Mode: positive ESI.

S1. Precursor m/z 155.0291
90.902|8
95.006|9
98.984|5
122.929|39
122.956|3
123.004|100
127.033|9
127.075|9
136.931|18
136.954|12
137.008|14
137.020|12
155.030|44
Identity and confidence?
Likely inorganic or metal-containing ion. This scan alone may not settle the call. Confidence 0.77. Retention time: 267 s.

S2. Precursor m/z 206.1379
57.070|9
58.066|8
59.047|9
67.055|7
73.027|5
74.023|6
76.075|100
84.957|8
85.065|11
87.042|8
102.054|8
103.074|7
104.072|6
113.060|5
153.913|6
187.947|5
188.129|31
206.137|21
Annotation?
[M+H]+ of C9H19NO4, probably Dexpanthenol, CC(C)(CO)C(O)C(=O)NCCCO. Likely class: Fatty Acyls. Confidence 0.79. Retention time: 288 s.
Annotated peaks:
57.070 = C4H9+ (loss of C5H11NO4)
58.066 = C3H8N+ (loss of C6H12O4)
59.047 = C3H7O+ (loss of C6H13NO3)
67.055 = C5H7+ (loss of C4H13NO4)
73.027 = C3H5O2+ (loss of C6H15NO2)
74.023 = C2H4NO2+ (loss of C7H16O2)
76.075 = C3H10NO+ (loss of C6H10O3)
85.065 = C5H9O+ (loss of C4H11NO3)
87.042 = C4H7O2+ (loss of C5H13NO2)
102.054 = C4H8NO2+ (piece *C(=O)NCCCO)
103.074 = C5H11O2+ (piece *C(O)C(C)(C)CO)
104.072 = C4H10NO2+ (piece *C(=O)NCCCO)
113.060 = C6H9O2+ (loss of C3H11NO2)
206.137 = C9H20NO4+ precursor
Candidates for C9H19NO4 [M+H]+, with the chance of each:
Dexpanthenol, CC(C)(CO)C(O)C(=O)NCCCO (0.79)
other (0.21)

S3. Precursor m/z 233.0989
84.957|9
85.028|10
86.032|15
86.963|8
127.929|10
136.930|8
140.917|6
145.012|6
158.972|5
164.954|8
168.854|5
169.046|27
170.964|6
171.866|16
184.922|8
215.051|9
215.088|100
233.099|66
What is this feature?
Mass differences fit H2O to 215.088. Retention time: 270 s.

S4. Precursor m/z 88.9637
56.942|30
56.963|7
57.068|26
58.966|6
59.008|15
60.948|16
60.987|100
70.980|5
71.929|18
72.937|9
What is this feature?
Likely inorganic or metal-containing ion. Confidence 0.80. Retention time: 269 s.

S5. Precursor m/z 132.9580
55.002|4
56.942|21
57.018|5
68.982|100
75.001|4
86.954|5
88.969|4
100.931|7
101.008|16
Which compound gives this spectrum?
Likely inorganic or metal-containing ion. Confidence 0.80. Retention time: 278 s.

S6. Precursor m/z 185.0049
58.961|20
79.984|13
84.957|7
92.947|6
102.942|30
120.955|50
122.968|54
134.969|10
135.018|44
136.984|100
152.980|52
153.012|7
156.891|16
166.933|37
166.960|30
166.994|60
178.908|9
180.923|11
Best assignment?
Likely inorganic or metal-containing ion. This scan alone may not settle the call. Confidence 0.78. Retention time: 278 s.

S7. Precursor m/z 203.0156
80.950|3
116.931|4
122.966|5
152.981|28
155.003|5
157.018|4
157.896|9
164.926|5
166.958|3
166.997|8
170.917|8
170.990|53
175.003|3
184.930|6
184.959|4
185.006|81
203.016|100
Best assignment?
Likely inorganic or metal-containing ion. This scan alone may not settle the call. Confidence 0.78. Retention time: 283 s.

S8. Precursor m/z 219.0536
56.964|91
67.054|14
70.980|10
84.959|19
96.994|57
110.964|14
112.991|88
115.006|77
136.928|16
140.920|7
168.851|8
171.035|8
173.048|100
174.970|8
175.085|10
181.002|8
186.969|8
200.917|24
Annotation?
Likely calcium adduct ion: CaC7H15O5+. Confidence 0.86. Retention time: 286 s.

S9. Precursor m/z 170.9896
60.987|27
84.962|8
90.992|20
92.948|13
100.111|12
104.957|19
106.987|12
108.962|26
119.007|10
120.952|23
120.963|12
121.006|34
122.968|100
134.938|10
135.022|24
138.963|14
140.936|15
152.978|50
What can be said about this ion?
Likely inorganic or metal-containing ion. Confidence 0.80. Retention time: 273 s.

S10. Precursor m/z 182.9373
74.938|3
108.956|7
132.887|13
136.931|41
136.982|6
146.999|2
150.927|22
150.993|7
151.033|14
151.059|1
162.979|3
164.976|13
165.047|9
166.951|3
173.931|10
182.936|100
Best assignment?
Tentative composition C5H2ClNaO2P+. This scan alone may not settle the call. Retention time: 288 s.

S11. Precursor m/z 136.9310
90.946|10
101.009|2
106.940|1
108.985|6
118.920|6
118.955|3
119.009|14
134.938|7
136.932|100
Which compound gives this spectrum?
Likely inorganic or metal-containing ion. Confidence 0.80. Retention time: 283 s.

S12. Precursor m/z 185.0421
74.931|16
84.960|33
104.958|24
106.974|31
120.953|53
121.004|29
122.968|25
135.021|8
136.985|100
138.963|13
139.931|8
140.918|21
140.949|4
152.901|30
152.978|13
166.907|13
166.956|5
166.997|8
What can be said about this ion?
Tentative composition C6H10NaO5+. This ion alone may not settle the call. Much of the strong signal is not assigned to this ion. Retention time: 270 s.

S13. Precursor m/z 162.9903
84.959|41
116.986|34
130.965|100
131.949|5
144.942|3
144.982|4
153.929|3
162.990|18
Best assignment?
Likely inorganic or metal-containing ion. Confidence 0.80. Retention time: 264 s.

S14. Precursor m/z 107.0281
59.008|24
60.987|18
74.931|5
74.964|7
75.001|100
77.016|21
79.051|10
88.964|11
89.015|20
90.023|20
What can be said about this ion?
Mass differences fit CH4O to 75.001, C2H6O to 60.987. Retention time: 284 s.

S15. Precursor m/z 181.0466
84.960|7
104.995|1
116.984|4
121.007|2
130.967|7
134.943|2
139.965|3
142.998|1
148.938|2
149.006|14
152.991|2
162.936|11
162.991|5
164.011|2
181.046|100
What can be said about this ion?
Tentative composition C7H10NaO4+. This ion alone may not settle the call. Retention time: 276 s.

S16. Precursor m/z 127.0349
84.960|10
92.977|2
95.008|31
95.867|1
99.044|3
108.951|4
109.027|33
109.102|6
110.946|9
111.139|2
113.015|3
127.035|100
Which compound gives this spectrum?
Likely magnesium adduct ion: MgC3H7N2O2+. This scan alone may not settle the call. Confidence 0.61. Retention time: 282 s.

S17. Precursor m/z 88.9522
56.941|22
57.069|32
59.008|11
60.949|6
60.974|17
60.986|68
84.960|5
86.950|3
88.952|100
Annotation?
Likely inorganic or metal-containing ion. Confidence 0.80. Retention time: 280 s.

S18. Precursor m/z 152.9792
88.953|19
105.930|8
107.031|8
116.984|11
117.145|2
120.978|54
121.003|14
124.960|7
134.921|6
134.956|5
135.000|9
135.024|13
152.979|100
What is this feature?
Likely inorganic or metal-containing ion. Confidence 0.80. Retention time: 273 s.

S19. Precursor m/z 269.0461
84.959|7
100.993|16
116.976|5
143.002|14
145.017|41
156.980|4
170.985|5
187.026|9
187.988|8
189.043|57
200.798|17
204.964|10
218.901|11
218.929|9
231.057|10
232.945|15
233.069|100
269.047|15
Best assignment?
Likely metal adduct ion. Confidence 0.69. Retention time: 282 s.

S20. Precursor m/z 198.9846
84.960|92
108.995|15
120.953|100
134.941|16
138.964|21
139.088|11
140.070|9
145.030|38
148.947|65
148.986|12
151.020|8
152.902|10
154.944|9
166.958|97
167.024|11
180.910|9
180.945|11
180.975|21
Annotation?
Likely inorganic or metal-containing ion. This scan alone may not settle the call. Confidence 0.78. Retention time: 266 s.

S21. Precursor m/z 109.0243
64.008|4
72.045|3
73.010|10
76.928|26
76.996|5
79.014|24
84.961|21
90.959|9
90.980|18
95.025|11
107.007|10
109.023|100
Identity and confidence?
Mass differences fit CH2O to 79.014. Retention time: 283 s.

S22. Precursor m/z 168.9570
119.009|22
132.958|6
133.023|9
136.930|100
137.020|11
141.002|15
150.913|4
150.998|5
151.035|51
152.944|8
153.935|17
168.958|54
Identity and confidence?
Likely inorganic or metal-containing ion. This scan alone may not settle the call. Confidence 0.78. Retention time: 285 s.

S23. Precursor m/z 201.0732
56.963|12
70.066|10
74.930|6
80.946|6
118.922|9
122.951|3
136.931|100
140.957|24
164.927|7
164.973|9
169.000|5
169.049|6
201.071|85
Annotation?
Likely inorganic or metal-containing ion. Confidence 0.80. Retention time: 269 s.

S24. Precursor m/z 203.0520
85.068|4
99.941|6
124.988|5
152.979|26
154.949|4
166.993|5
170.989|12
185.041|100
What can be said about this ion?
Ion C6H12NaO6+, likely [M+Na]+ of C6H12O6; structure open. This scan alone may not settle the call. Confidence 0.74. Retention time: 267 s.
Annotated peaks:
185.041 = C6H10NaO5+ (loss of H2O)
Candidates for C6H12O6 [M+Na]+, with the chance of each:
3-deoxy-arabino-hexonic acid, O=C(O)C(O)CC(O)C(O)CO (0.17)
2,3,4,5-tetrahydroxyhexanoic acid, CC(O)C(O)C(O)C(O)C(=O)O (0.03)
other (0.80)

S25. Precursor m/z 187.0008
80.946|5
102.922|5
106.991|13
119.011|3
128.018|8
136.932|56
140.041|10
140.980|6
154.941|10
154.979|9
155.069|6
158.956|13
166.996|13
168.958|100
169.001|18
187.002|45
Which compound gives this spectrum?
Likely inorganic or metal-containing ion. Confidence 0.80. Retention time: 265 s.

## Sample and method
Organism or sample type: Mus musculus
MS platform: 6545 Q-TOF LC/MS
Study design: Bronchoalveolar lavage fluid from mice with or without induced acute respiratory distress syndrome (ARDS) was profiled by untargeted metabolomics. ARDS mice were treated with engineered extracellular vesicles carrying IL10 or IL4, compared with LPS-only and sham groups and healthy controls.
Run details: extract: chloroform-methanol-water (1:3:1); treatment: LPS ARDS plus IL10 engineered EVs; material: bronchoalveolar lavage fluid; health: ARDS model; latitude and longitude as deposited: 40.00 N, 83.02 W
Project: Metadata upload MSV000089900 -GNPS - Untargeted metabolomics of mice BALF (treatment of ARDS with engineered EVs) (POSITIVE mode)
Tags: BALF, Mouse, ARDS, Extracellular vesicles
